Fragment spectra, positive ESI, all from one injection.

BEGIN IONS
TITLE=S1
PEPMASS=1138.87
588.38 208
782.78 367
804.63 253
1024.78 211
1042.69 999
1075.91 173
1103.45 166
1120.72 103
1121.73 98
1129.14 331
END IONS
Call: Likely multiply charged ion. This ion alone may not settle the call. The spectrum may be mixed. Eluted at 2949 s. Energy setting: 35.

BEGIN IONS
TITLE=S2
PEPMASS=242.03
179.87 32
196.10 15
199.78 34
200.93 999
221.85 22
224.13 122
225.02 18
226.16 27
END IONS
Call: Likely inorganic or metal-containing ion. Eluted at 362 s. Energy setting: 35.

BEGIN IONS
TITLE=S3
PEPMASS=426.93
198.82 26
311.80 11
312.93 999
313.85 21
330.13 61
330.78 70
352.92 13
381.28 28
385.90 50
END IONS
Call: Likely inorganic or metal-containing ion. Eluted at 571 s. Energy setting: 35.

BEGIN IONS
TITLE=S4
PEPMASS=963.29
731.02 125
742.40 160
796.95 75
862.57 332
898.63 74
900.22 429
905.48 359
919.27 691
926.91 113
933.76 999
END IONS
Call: Likely multiply charged ion. This ion alone may not settle the call. The spectrum may be mixed. Eluted at 2877 s. Energy setting: 35.

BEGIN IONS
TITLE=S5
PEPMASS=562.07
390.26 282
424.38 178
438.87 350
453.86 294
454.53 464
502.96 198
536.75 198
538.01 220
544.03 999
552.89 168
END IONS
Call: Likely inorganic or metal-containing ion. Eluted at 524 s. Energy setting: 35.

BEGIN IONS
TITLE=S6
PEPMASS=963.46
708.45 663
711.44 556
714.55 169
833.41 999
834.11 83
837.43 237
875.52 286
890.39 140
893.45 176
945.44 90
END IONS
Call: Likely multiply charged ion. This ion alone may not settle the call. The spectrum may be mixed. Eluted at 2536 s. Energy setting: 35.

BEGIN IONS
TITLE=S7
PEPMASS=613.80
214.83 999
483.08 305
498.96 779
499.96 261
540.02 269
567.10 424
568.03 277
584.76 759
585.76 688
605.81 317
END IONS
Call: Likely inorganic or metal-containing ion. Eluted at 600 s. Energy setting: 35.

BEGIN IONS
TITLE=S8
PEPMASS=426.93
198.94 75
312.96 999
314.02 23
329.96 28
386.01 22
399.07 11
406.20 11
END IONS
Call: Likely inorganic or metal-containing ion. Eluted at 599 s. Energy setting: 35.

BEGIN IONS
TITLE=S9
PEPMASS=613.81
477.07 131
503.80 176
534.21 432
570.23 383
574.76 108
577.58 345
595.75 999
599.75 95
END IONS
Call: Likely inorganic or metal-containing ion. Eluted at 4098 s. Energy setting: 35.

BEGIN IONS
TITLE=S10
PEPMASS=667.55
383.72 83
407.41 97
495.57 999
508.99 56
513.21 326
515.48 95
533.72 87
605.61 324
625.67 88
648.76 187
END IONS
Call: Likely inorganic or metal-containing ion. Eluted at 6212 s. Energy setting: 35.

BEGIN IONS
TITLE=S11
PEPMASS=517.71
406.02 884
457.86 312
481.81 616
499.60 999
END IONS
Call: Likely inorganic or metal-containing ion. Eluted at 435 s. Energy setting: 35.

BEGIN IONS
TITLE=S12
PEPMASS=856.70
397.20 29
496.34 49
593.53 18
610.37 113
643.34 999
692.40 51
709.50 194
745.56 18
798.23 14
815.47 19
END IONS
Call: Likely multiply charged ion. This ion alone may not settle the call. The spectrum may be mixed. Eluted at 2236 s. Energy setting: 35.

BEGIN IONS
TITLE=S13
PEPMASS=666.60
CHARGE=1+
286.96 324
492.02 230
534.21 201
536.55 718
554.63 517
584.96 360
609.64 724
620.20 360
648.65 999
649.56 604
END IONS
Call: Likely inorganic or metal-containing ion. Eluted at 5908 s. Energy setting: 35.

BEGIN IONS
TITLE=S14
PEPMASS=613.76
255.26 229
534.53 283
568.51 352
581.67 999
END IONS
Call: Likely inorganic or metal-containing ion. Eluted at 379 s. Energy setting: 35.

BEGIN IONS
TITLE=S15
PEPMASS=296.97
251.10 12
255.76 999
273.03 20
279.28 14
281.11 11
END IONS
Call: Likely inorganic or metal-containing ion. Eluted at 608 s. Energy setting: 35.

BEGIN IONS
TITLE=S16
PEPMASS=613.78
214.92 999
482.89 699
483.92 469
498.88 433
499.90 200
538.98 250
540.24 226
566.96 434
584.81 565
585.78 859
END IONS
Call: Likely inorganic or metal-containing ion. The spectrum may be mixed. Eluted at 598 s. Energy setting: 35.

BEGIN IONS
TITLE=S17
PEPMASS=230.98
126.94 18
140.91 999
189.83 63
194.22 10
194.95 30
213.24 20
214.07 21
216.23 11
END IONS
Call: Likely inorganic or metal-containing ion. Eluted at 1246 s. Energy setting: 35.

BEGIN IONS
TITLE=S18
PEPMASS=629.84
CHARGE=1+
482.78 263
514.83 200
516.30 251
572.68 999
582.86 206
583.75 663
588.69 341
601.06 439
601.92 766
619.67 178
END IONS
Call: Likely inorganic or metal-containing ion. Eluted at 594 s. Energy setting: 35.

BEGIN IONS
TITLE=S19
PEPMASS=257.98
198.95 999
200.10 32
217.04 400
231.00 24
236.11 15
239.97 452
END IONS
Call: Likely inorganic or metal-containing ion. Eluted at 589 s. Energy setting: 35.

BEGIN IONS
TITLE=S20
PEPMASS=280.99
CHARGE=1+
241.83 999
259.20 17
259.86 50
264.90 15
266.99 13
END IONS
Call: Likely inorganic or metal-containing ion. Eluted at 603 s. Energy setting: 35.

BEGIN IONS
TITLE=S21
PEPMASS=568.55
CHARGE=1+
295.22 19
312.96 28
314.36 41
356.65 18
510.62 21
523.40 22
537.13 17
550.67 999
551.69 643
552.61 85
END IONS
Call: Likely inorganic or metal-containing ion. Eluted at 6279 s. Energy setting: 35.

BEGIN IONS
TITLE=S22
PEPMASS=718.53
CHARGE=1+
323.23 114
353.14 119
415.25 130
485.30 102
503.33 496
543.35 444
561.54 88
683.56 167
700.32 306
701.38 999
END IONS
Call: Tentative composition C39H75NO8P+. What was isolated is the M+2 isotope of that ion. Eluted at 5516 s. Energy setting: 35.

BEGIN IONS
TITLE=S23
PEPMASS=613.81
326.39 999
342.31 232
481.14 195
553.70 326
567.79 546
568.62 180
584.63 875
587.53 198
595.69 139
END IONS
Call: Likely inorganic or metal-containing ion. Eluted at 3987 s. Energy setting: 35.

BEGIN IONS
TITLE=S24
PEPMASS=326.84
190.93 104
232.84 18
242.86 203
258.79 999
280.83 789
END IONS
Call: Likely inorganic or metal-containing ion. Eluted at 671 s. Energy setting: 35.

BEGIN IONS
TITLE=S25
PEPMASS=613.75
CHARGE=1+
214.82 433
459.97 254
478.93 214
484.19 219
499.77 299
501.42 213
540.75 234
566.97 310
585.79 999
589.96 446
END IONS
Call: Likely inorganic or metal-containing ion. Eluted at 590 s. Energy setting: 35.

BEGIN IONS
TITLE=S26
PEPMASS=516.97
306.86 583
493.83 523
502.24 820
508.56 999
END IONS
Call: Likely inorganic or metal-containing ion. The spectrum may be mixed. Eluted at 423 s. Energy setting: 35.

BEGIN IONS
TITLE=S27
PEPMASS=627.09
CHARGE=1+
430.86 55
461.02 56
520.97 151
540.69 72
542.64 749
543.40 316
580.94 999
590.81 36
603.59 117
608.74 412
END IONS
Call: Likely inorganic or metal-containing ion. Eluted at 674 s. Energy setting: 35.

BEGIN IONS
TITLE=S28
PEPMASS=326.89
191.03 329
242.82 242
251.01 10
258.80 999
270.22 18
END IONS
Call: Likely inorganic or metal-containing ion. Eluted at 635 s. Energy setting: 35.

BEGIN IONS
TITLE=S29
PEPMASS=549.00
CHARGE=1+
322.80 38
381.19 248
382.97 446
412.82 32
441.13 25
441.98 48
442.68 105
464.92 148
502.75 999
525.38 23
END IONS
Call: Likely inorganic or metal-containing ion. Eluted at 678 s. Energy setting: 35.

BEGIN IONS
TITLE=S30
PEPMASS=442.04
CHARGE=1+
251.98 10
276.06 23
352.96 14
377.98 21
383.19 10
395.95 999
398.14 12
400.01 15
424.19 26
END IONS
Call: Likely inorganic or metal-containing ion. Eluted at 1119 s. Energy setting: 35.

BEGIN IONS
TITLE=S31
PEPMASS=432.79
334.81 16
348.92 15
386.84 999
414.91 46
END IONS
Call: Likely inorganic or metal-containing ion. Eluted at 671 s. Energy setting: 35.

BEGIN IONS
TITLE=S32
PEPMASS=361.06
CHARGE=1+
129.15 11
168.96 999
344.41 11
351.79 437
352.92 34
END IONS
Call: Likely inorganic or metal-containing ion. Eluted at 1124 s. Energy setting: 35.

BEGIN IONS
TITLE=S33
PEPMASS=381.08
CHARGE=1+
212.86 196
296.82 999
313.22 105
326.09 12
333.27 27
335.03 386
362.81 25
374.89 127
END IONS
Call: Likely inorganic or metal-containing ion. Eluted at 678 s. Energy setting: 35.

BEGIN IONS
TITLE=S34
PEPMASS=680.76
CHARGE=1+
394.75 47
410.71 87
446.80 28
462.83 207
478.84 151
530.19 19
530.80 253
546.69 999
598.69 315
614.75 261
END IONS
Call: Likely inorganic or metal-containing ion. Eluted at 644 s. Energy setting: 35.

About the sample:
Listed for the study as a whole: food metagenome, blank sample
Mass spectrometer: LTQ-FT (Thermo Fisher Scientific)
Sample: organism: food metagenome; food: Yogurt
Title: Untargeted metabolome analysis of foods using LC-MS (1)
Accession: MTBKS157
